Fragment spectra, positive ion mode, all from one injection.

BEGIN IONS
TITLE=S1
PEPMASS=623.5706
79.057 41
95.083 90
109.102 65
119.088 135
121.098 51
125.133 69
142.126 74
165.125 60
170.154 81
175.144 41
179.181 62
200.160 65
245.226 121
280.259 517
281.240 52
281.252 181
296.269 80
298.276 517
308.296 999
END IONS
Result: Low-mass fragments fit 125.133 C9H17+, 109.102 C8H13+. Elutes at 7.4 min.

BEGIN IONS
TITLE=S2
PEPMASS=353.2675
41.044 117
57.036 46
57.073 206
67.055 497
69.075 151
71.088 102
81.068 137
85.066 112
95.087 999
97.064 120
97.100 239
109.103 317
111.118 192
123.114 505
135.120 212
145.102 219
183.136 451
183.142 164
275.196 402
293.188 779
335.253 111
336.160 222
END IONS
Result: Ion formula probably C21H37O4+. Some main peaks are unassigned, so the spectrum may be mixed. Elutes at 7.2 min.

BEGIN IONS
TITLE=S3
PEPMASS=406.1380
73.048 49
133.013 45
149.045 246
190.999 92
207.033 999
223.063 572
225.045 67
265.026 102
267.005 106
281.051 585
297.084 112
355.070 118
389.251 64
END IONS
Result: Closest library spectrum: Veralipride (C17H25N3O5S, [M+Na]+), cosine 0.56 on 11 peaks; too weak to name it. Elutes at 7.4 min.

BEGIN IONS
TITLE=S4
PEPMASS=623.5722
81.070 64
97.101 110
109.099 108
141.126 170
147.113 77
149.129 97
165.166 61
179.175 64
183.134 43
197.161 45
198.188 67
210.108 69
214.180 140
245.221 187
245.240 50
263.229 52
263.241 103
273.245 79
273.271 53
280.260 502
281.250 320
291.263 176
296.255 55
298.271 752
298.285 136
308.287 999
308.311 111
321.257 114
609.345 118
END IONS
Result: Low-mass fragments fit 97.101 C7H13+, 81.070 C6H9+. Elutes at 7.4 min.

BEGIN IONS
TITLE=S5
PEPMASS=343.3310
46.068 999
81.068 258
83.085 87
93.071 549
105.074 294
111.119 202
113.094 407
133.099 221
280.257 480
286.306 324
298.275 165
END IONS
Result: Neutral losses: C2H7N to 298.275. Low-mass fragments fit 93.071 C7H9+, 83.085 C6H11+. Elutes at 7.3 min.

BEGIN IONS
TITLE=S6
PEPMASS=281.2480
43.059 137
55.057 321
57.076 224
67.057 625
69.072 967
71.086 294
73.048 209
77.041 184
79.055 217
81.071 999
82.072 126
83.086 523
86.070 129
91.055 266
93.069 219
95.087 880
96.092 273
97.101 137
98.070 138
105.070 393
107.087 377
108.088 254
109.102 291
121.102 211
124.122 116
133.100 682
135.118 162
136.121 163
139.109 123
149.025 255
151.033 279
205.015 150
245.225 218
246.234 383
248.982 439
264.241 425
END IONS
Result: Ion formula C18H33O2+; adduct and structure open. Elutes at 7.4 min.

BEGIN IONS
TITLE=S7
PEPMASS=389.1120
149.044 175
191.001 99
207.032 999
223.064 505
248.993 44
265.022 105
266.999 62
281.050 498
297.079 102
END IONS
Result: Likely siloxane background ion. Elutes at 7.4 min.

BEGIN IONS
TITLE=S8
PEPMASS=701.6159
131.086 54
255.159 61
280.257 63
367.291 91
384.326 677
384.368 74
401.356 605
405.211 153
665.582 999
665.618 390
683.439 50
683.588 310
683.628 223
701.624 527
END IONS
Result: Ion formula probably C44H81N2O4+. This scan alone may not settle the call. Elutes at 7.3 min.

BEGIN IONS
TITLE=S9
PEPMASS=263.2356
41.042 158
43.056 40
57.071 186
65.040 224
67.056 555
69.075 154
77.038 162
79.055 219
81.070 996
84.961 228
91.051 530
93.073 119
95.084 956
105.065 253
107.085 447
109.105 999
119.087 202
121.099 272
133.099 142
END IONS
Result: Ion formula C18H31O+; adduct and structure open. Some main peaks are unassigned, so the spectrum may be mixed. Elutes at 7.4 min.

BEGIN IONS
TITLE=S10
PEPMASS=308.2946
43.058 162
55.055 523 C4H7+
57.073 174
67.056 464 C5H7+
69.071 522 C5H9+
71.089 221
79.054 178 C6H7+
81.070 896 C6H9+
83.087 350 C6H11+
85.102 128 C6H13+
86.059 114 C4H8NO+
89.062 115
91.054 249 C7H7+
93.070 502 C7H9+
95.087 999 C7H11+
97.066 303 C6H9O+
97.102 257 C7H13+
100.077 123 C5H10NO+
105.071 642 C8H9+
107.085 239 C8H11+
109.103 702 C8H13+ (C12H25NO lost)
114.089 197
119.084 385 C9H11+ (C11H27NO lost)
123.115 290
133.084 178
133.104 142
135.112 339
147.118 186 C11H15+ (C9H23NO lost)
156.139 192 C9H18NO+ (C11H20 lost)
165.134 237
169.170 120
195.175 215 C13H23O+ (C7H15N lost)
247.242 145 C18H31+ (C2H7NO lost)
273.258 636 C20H33+ (H2O + NH3 lost)
291.264 236
308.293 621 precursor
END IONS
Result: C20H38NO+; most likely C20H37NO as [M+H]+. No structure assigned. Elutes at 7.3 min.

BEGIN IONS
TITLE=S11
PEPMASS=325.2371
55.055 65 C4H7+
55.062 174
67.055 289 C5H7+
69.070 220 C5H9+
79.057 209
81.072 501
105.073 60
109.066 61 C7H9O+
121.102 129 C9H13+
151.112 108 C10H15O+ (C9H18O3 lost)
159.082 148
165.127 226 C11H17O+ (C8H16O3 lost)
293.212 999 C18H29O3+ (CH4O lost)
END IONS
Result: Ion formula probably C19H33O4+. Elutes at 7.4 min.

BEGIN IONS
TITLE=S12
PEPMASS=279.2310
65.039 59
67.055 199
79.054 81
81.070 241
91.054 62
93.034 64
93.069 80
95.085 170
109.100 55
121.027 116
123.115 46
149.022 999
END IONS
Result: Ion formula probably C18H31O2+. Some main peaks are unassigned, so the spectrum may be mixed. Elutes at 7.3 min.

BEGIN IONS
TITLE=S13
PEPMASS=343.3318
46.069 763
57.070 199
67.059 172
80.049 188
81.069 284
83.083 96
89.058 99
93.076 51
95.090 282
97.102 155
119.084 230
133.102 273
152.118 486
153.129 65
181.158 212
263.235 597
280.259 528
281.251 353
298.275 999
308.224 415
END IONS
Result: Neutral losses: C2H7N to 298.275. Low-mass fragments fit 133.102 C10H13+, 97.102 C7H13+, 57.070 C4H9+. Elutes at 7.4 min.

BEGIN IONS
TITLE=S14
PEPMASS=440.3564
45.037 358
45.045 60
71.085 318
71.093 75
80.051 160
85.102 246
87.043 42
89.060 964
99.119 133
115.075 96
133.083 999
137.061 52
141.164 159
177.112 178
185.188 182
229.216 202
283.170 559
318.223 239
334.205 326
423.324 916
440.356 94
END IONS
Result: Ion formula C22H50NO7+; adduct and structure open. This scan alone may not settle the call. Elutes at 7.2 min.

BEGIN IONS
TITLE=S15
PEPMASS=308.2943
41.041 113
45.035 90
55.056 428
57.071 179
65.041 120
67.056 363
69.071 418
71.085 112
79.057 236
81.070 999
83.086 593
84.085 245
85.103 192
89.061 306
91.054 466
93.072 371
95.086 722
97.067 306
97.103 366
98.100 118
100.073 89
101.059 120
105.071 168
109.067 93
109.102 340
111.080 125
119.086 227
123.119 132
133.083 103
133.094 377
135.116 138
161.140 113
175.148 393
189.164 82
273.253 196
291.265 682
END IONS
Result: Ion formula C20H38NO+; adduct and structure open. This scan alone may not settle the call. Elutes at 7.3 min.

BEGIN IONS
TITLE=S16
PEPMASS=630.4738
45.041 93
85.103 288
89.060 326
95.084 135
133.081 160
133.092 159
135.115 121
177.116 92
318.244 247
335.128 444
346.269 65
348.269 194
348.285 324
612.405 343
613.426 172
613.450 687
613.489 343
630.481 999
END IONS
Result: Neutral losses: NH3 to 613.450. Low-mass fragments fit 89.060 C4H9O2+, 85.103 C6H13+. Commonly read as 89.060 (polyethylene glycol unit), though other structures fit. Elutes at 7.5 min.

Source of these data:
Source given for the study: unidentified soil organisms
Mass spectrometer: TripleTOF 5600
Study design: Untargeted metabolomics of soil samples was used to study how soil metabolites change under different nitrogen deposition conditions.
Method: positive mode, TripleTOF 5600
Material: soil
Study: Nitrogen deposition soil samples
Repository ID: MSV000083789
